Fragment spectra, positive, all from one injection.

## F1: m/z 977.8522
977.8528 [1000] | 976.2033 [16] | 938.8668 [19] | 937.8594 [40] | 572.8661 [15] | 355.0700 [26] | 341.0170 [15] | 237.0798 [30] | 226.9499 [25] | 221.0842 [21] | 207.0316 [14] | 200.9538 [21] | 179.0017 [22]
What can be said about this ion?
Likely siloxane background ion. This scan alone may not settle the call. Estimated probability 0.93. Retention 903 s.

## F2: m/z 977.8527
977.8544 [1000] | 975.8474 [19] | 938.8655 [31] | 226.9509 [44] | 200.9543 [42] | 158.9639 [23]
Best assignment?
Likely siloxane background ion. This scan alone may not settle the call. Estimated probability 0.93. Retention 860 s.

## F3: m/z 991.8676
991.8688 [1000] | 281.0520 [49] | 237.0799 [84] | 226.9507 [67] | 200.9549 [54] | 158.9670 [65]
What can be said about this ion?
Likely siloxane background ion. This scan alone may not settle the call. Estimated probability 0.93. Retention 896 s.

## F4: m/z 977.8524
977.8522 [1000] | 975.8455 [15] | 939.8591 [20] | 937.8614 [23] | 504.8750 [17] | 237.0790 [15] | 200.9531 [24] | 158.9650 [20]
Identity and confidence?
Likely siloxane background ion. This scan alone may not settle the call. Estimated probability 0.93. Retention 863 s.

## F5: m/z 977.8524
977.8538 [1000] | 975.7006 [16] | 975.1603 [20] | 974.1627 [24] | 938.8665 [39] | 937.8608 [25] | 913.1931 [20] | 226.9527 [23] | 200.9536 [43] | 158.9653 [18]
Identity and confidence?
Likely siloxane background ion. This scan alone may not settle the call. Estimated probability 0.93. Retention 898 s.

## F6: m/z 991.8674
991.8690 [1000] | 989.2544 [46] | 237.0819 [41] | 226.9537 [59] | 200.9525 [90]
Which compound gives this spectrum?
Likely siloxane background ion. This scan alone may not settle the call. Estimated probability 0.93. Retention 886 s.

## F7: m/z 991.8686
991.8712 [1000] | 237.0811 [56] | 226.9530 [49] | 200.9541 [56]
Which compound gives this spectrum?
Likely siloxane background ion. This scan alone may not settle the call. Estimated probability 0.93. Retention 900 s.

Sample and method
Organism: Streptomyces
Acquired on: Bruker maXis ESI Quadrupole TOF
Study design: Extracts of many Streptomyces strains, mostly insect-associated, were profiled by untargeted LC-MS metabolomics to compare chemical diversity. Each run is a different strain grown on agar, so the design is a strain survey without defined replicate groups.
Sample metadata: material: agar culture extract; extract: methanol, solid phase extraction; medium: YPM agar
Keywords: Streptomyces, Insect-associated
